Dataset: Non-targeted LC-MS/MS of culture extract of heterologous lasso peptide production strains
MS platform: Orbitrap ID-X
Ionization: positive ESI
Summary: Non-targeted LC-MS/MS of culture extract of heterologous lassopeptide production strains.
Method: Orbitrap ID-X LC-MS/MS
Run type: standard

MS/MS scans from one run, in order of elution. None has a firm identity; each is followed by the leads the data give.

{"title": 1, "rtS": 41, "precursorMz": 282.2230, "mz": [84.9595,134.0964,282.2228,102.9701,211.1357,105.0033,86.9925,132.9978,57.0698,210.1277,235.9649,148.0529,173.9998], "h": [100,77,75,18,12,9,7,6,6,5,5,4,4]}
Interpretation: Small ions: 134.0964 C9H12N+, 57.0698 C4H9+.

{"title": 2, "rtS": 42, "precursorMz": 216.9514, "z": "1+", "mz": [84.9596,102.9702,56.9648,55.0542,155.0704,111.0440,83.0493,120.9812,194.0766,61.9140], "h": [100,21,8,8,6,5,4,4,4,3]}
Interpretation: Reads as calcium adduct ion (CaCH5O10+).

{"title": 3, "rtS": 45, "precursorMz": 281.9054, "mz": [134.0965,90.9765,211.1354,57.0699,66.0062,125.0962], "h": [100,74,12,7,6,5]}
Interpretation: Small ions: 57.0699 C4H9+.

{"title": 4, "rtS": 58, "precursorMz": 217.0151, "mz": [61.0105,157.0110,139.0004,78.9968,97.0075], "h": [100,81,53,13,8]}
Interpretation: Best ion formula, uncertain: C6H10NaO5S+. The call may need more than this one scan.
Peak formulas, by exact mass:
  m/z 157.0110 C4H6NaO5+ (C2H4S lost)
  m/z 139.0004 C4H4NaO4+ (C2H6OS lost)
  m/z 97.0075 C3H6NaS+ (C3H4O5 lost)
  m/z 61.0105 C2H5S+ (C4H5NaO5 lost)

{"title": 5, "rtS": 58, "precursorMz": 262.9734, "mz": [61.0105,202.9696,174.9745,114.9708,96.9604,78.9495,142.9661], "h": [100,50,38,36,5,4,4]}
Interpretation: Reads as inorganic or metal-containing ion.

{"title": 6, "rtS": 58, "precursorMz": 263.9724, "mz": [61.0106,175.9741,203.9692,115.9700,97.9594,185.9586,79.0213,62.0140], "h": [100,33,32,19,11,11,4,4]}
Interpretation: Reads as inorganic or metal-containing ion.

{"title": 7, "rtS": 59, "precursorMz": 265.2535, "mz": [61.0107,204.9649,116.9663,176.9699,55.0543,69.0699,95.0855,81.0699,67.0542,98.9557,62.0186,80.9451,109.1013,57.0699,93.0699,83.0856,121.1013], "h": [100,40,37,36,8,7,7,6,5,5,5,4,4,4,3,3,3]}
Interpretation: Composition C18H33O+; not identified further. This scan alone may not settle the call. Much of the strong signal is not assigned to this ion.

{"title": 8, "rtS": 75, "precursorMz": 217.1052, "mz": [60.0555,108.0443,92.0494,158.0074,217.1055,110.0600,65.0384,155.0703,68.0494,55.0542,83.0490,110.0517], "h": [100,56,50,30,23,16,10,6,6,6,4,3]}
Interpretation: Small ions: 155.0703 C8H11O3+, 110.0600 C6H8NO+, 108.0443 C6H6NO+, 92.0494 C6H6N+, 68.0494 C4H6N+, 65.0384 C5H5+, 55.0542 C4H7+.

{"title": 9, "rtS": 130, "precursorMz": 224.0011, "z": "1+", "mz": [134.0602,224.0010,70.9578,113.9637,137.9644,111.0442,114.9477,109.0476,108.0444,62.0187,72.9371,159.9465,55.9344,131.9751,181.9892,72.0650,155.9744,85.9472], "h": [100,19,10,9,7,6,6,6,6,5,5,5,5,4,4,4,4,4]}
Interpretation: Unknown.

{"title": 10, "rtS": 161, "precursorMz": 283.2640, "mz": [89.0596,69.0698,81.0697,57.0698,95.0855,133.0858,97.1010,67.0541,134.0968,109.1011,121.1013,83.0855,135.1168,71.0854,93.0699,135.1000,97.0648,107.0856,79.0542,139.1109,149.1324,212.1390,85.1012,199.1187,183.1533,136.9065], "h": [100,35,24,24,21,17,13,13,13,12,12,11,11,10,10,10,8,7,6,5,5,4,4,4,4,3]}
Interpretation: C18H35O2+; most likely C18H34O2 as [M+H]+. No structure assigned.
Peak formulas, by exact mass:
  m/z 149.1324 C11H17+ (C7H18O2 lost)
  m/z 139.1109 C9H15O+ (C9H20O lost)
  m/z 135.1168 C10H15+ (C8H20O2 lost)
  m/z 121.1013 C9H13+ (C9H22O2 lost)
  m/z 109.1011 C8H13+ (C10H22O2 lost)
  m/z 107.0856 C8H11+ (C10H24O2 lost)
  m/z 97.1010 C7H13+ (C11H22O2 lost)
  m/z 97.0648 C6H9O+ (C12H26O lost)
  m/z 95.0855 C7H11+ (C11H24O2 lost)
  m/z 93.0699 C7H9+ (C11H26O2 lost)
  m/z 83.0855 C6H11+
  m/z 81.0697 C6H9+
  m/z 79.0542 C6H7+
  m/z 71.0854 C5H11+
  m/z 69.0698 C5H9+
  m/z 67.0541 C5H7+
  m/z 57.0698 C4H9+

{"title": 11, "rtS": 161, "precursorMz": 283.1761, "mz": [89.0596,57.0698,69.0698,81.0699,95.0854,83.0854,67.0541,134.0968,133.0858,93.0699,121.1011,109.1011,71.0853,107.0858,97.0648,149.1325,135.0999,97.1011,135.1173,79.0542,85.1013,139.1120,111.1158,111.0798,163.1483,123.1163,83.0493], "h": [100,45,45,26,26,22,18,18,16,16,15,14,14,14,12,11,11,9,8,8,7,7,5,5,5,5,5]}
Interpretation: [M+H]+ of C12H26O7, probably Hexaethylene glycol, OCCOCCOCCOCCOCCOCCO.
Structure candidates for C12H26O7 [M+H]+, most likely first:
  Hexaethylene glycol, OCCOCCOCCOCCOCCOCCO 0.88
  something else 0.12
Peak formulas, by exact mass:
  m/z 149.1325 C11H17+ (CH10O7 lost)
  m/z 139.1120 C9H15O+ (C3H12O6 lost)
  m/z 135.1173 C10H15+ (C2H12O7 lost)
  m/z 123.1163 C9H15+ (C3H12O7 lost)
  m/z 121.1011 C9H13+ (C3H14O7 lost)
  m/z 111.1158 C8H15+ (C4H12O7 lost)
  m/z 111.0798 C7H11O+ (C5H16O6 lost)
  m/z 109.1011 C8H13+ (C4H14O7 lost)
  m/z 107.0858 C8H11+ (C4H16O7 lost)
  m/z 97.1011 C7H13+ (C5H14O7 lost)
  m/z 97.0648 C6H9O+ (C6H18O6 lost)
  m/z 95.0854 C7H11+ (C5H16O7 lost)
  m/z 93.0699 C7H9+ (C5H18O7 lost)
  m/z 89.0596 C4H9O2+ from *CCOCCO
  m/z 85.1013 C6H13+ (C6H14O7 lost)
  m/z 83.0854 C6H11+
  m/z 83.0493 C5H7O+
  m/z 81.0699 C6H9+
  m/z 79.0542 C6H7+
  m/z 71.0853 C5H11+
  m/z 69.0698 C5H9+
  m/z 67.0541 C5H7+
  m/z 57.0698 C4H9+

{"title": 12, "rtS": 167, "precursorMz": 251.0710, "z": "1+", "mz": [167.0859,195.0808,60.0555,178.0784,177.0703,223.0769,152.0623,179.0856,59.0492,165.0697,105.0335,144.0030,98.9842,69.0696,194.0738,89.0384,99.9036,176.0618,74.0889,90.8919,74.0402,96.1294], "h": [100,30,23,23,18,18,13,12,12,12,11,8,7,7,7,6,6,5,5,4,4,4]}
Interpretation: C16H11O3+; most likely C16H10O3 as [M+H]+. No structure assigned.
Structure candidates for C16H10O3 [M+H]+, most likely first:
  2,3-Diphenylmaleic anhydride, O=C1OC(=O)C(c2ccccc2)=C1c1ccccc1 0.19
  something else 0.81
Peak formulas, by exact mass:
  m/z 195.0808 C14H11O+ (C2O2 lost)
  m/z 179.0856 C14H11+ (C2O3 lost)
  m/z 178.0784 C14H10+•
  m/z 177.0703 C14H9+ (C2H2O3 lost)
  m/z 167.0859 C13H11+ (C3O3 lost)
  m/z 165.0697 C13H9+ (C3H2O3 lost)
  m/z 152.0623 C12H8+•
  m/z 105.0335 C7H5O+ (C9H6O2 lost)
  m/z 89.0384 C7H5+ (C9H6O3 lost)

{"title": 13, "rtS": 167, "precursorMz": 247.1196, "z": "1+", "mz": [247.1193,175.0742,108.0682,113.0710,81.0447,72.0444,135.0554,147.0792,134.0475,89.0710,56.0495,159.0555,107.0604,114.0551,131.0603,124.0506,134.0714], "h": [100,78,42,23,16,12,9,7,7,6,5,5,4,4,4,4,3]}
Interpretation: Tentatively 4-N-(2,6-dimethoxypyrimidin-4-yl)benzene-1,4-diamine, COc1cc(Nc2ccc(N)cc2)nc(OC)n1 (C12H14N4O2, [M+H]+).
Structure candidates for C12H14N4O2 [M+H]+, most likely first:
  4-N-(2,6-dimethoxypyrimidin-4-yl)benzene-1,4-diamine, COc1cc(Nc2ccc(N)cc2)nc(OC)n1 0.52
  something else 0.48
Peak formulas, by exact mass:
  m/z 247.1193 C12H15N4O2+ (precursor)
  m/z 175.0742 C9H9N3O+•
  m/z 159.0555 C9H7N2O+ (C3H8N2O lost)
  m/z 135.0554 C7H7N2O+ (C5H8N2O lost)
  m/z 131.0603 C8H7N2+ (C4H8N2O2 lost)
  m/z 124.0506 C5H6N3O+ (C7H9NO lost)
  m/z 114.0551 C5H8NO2+ (C7H7N3 lost)
  m/z 113.0710 C5H9N2O+ (C7H6N2O lost)
  m/z 108.0682 C6H8N2+•
  m/z 107.0604 C6H7N2+ (C6H8N2O2 lost)
  m/z 89.0710 C3H9N2O+ (C9H6N2O lost)
  m/z 81.0447 C4H5N2+ (C8H10N2O2 lost)
  m/z 72.0444 C3H6NO+ (C9H9N3O lost)
  m/z 56.0495 C3H6N+ (C9H9N3O2 lost)

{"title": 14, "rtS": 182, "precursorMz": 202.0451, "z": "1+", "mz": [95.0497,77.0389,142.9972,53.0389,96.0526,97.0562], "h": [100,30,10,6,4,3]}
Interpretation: Small ions: 142.9972 C5H3O5+.

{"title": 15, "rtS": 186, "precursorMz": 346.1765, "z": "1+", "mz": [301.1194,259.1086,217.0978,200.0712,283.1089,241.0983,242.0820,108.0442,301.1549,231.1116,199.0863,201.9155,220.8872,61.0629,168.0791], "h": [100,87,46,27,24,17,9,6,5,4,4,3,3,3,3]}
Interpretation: Best ion formula, uncertain: C18H24N3O4+.
Peak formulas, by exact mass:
  m/z 301.1549 C17H21N2O3+ (CH3NO lost)
  m/z 301.1194 C16H17N2O4+ (C2H7N lost)
  m/z 283.1089 C16H15N2O3+ (C2H9NO lost)
  m/z 259.1086 C14H15N2O3+ (C4H9NO lost)
  m/z 242.0820 C14H12NO3+ (C4H12N2O lost)
  m/z 241.0983 C14H13N2O2+ (C4H11NO2 lost)
  m/z 231.1116 C13H15N2O2+ (C5H9NO2 lost)
  m/z 217.0978 C12H13N2O2+ (C6H11NO2 lost)
  m/z 200.0712 C12H10NO2+ (C6H14N2O2 lost)
  m/z 108.0442 C6H6NO+

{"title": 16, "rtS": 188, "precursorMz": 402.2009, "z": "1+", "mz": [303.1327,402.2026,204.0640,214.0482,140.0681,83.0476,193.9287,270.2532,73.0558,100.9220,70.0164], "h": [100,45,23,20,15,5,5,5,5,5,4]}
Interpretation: Tentatively Val-tyr-val, CC(C)C(N)C(=O)NC(Cc1ccc(O)cc1)C(=O)NC(C(=O)O)C(C)C or a related isomer (C19H29N3O5, [M+Na]+).
Structure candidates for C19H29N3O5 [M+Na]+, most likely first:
  Val-tyr-val, CC(C)C(N)C(=O)NC(Cc1ccc(O)cc1)C(=O)NC(C(=O)O)C(C)C 0.59
  something else 0.41
Peak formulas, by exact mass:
  m/z 402.2026 C19H29N3NaO5+ (precursor)
  m/z 214.0482 C10H9NNaO3+ (C9H20N2O2 lost)
  m/z 204.0640 C9H11NNaO3+ (C10H18N2O2 lost)
  m/z 140.0681 C5H11NNaO2+

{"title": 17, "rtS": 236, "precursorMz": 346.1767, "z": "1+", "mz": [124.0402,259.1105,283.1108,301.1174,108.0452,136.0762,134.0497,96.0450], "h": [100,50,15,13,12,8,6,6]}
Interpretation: C18H24N3O4+; most likely C18H20N2O4 as [M+NH4]+. No structure assigned.
Peak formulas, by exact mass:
  m/z 301.1174 C16H17N2O4+ (C2H7N lost)
  m/z 259.1105 C17H13N3+•
  m/z 136.0762 C8H10NO+
  m/z 124.0402 C6H6NO2+
  m/z 108.0452 C6H6NO+
  m/z 96.0450 C5H6NO+

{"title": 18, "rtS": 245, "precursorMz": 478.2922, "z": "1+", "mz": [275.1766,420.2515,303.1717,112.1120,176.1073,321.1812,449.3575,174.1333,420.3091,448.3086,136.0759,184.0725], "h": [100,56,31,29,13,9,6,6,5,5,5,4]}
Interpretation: Small ions: 136.0759 C8H10NO+, 112.1120 C7H14N+. Candidate ion formulas, none certain: C23H45NO7P+ (86% of fragment height); C25H40N3O6+ (81% of fragment height).

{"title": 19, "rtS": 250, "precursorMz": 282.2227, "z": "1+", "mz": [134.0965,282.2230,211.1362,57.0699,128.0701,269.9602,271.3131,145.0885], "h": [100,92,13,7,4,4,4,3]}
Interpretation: Tentatively N-phenyl-4-(2,4,4-trimethylpentan-2-yl)aniline, CC(C)(C)CC(C)(C)c1ccc(Nc2ccccc2)cc1 (C20H27N, [M+H]+). Class: Benzene and substituted derivatives.
Structure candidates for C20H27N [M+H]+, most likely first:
  N-phenyl-4-(2,4,4-trimethylpentan-2-yl)aniline, CC(C)(C)CC(C)(C)c1ccc(Nc2ccccc2)cc1 0.54
  DBDPA, CC(C)(C)c1ccc(Nc2ccc(C(C)(C)C)cc2)cc1 0.10
  4-(2-methylheptan-2-yl)-N-phenylaniline, CCCCCC(C)(C)c1ccc(Nc2ccccc2)cc1 0.06
  something else 0.30
Peak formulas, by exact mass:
  m/z 282.2230 C20H28N+ (precursor)
  m/z 211.1362 C15H17N+•
  m/z 134.0965 C9H12N+ (C11H16 lost)
  m/z 57.0699 C4H9+
